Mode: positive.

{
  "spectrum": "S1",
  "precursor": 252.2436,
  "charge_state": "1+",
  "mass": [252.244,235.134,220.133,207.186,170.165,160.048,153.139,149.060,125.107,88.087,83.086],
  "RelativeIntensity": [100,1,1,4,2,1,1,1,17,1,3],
  "label": ["C15H30N3+ precursor","","","C13H23N2+","C9H20N3+","","C9H17N2+","","C7H13N2+","","C6H11+"]
}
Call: [M+H]+ of C15H29N3; best candidate, uncertain: 2,3-dicyclohexyl-1,1-dimethylguanidine, CN(C)C(=NC1CCCCC1)NC1CCCCC1. Observed at 444 s.
Ranked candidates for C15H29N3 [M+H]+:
51% 2,3-dicyclohexyl-1,1-dimethylguanidine, CN(C)C(=NC1CCCCC1)NC1CCCCC1
49% other

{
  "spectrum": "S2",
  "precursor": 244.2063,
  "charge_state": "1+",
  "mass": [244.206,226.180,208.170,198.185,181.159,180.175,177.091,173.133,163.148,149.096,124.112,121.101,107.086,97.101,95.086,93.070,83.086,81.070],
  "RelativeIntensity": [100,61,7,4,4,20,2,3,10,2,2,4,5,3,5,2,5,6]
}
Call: The ion is C17H26N+. A better scan would help confirm this. Observed at 444 s.

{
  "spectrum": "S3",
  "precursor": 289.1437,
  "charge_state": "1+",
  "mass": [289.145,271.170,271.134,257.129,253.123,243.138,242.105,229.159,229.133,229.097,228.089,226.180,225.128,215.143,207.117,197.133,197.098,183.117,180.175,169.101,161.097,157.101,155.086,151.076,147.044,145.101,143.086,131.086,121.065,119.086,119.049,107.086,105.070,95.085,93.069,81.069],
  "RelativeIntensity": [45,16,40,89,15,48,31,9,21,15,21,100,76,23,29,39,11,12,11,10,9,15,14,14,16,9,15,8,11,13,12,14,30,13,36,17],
  "label": ["C17H21O4+ precursor","","C17H19O3+","","C17H17O2+","C16H19O2+","","","","","","","C16H17O+","C15H19O+","C16H15+","C15H17+","","C14H15+","","C13H13+","C11H13O+","C12H13+","C12H11+","C9H11O2+","C9H7O2+","C11H13+","C11H11+","C10H11+","C8H9O+","C9H11+","C8H7O+","C8H11+","C8H9+","","","C6H9+"]
}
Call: Best ion formula, uncertain: C17H21O4+. Observed at 446 s.

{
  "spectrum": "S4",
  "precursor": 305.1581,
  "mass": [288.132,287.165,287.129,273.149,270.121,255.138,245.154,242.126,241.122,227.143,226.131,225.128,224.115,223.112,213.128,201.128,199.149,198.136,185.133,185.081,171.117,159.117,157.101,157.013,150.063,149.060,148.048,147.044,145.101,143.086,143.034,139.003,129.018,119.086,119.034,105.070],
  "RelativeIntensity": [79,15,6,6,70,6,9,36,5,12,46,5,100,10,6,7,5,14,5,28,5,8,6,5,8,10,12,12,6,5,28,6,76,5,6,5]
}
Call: The ion is C17H22NO4+. What was isolated is the M+1 isotope of that ion. Observed at 449 s.

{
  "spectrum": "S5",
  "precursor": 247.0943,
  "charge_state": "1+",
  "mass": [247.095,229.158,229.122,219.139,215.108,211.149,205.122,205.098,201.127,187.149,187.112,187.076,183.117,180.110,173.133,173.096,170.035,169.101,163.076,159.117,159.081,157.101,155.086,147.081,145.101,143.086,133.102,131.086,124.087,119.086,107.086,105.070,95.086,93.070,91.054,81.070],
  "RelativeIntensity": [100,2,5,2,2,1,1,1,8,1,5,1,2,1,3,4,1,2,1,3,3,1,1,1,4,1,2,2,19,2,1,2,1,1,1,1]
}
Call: Likely formula C12H16O4 ([M+Na]+, ion C12H16NaO4+). Observed at 454 s.

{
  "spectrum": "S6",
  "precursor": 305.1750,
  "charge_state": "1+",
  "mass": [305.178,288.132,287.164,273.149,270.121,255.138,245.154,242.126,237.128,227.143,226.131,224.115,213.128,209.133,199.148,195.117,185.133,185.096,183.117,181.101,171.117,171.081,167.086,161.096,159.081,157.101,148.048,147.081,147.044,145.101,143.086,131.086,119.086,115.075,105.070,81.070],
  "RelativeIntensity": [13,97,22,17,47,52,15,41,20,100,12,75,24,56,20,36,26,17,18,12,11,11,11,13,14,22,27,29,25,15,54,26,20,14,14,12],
  "label": ["C18H25O4+ precursor","","C18H23O3+","C17H21O3+","","C17H19O2+","C16H21O2+","","C17H17O+","C16H19O+","","","C15H17O+","C16H17+","C15H19+","C15H15+","C14H17+","C13H13O+","C14H15+","","C13H15+","C12H11O+","C13H11+","C11H13O+","C11H11O+","C12H13+","","C10H11O+","C9H7O2+","C11H13+","C11H11+","C10H11+","C9H11+","C6H11O2+","C8H9+","C6H9+"]
}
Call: The ion is C18H25O4+. A better scan would help confirm this. Observed at 455 s.

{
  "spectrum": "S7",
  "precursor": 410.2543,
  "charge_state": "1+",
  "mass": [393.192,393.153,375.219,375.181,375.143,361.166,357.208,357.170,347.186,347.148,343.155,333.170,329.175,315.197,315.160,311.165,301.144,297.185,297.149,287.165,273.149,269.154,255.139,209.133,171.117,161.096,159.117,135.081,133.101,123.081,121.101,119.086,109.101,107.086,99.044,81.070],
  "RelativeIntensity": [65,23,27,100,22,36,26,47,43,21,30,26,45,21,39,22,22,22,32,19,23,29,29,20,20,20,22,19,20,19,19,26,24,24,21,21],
  "label": ["","","","","","","C22H29O4+","","C20H27O5+","","","C19H25O5+","C20H25O4+","C20H27O3+","C19H23O4+","C20H23O3+","","C20H25O2+","C19H21O3+","","","","","C16H17+","C13H15+","C11H13O+","C12H15+","C9H11O+","C10H13+","C8H11O+","C9H13+","C9H11+","C8H13+","C8H11+","C5H7O2+","C6H9+"]
}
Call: Likely formula C22H32O6 ([M+NH4]+, ion C22H36NO6+). Observed at 459 s.

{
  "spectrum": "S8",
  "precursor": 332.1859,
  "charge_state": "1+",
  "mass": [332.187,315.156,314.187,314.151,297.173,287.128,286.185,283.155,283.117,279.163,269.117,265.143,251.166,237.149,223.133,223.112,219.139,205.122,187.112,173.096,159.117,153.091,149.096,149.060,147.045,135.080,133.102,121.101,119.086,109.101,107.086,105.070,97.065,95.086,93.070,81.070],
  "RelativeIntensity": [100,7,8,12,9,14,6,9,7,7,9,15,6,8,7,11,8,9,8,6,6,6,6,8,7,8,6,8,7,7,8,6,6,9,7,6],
  "label": ["C19H26NO4+ precursor","","","","C19H23NO2+•","C17H19O4+","","","","C19H21NO+•","","C15H21O4+","","C14H21O3+","C13H19O3+","C16H15O+","C14H19O2+","C13H17O2+","C13H15O+","C12H13O+","C12H15+","C9H13O2+","C10H13O+","C9H9O2+","C9H7O2+","C9H11O+","C10H13+","C9H13+","C9H11+","C8H13+","C8H11+","C8H9+","C6H9O+","C7H11+","C7H9+","C6H9+"]
}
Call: Best ion formula, uncertain: C19H26NO4+. Observed at 463 s.

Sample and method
Source given for the study: environmental samples
MS platform: Q Exactive
Study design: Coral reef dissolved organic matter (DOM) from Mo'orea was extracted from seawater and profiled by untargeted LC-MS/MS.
Setting: coral reef, Mo'orea
Method: Q Exactive LC-MS/MS, PPL extract
Material: seawater DOM (PPL extract)
Study: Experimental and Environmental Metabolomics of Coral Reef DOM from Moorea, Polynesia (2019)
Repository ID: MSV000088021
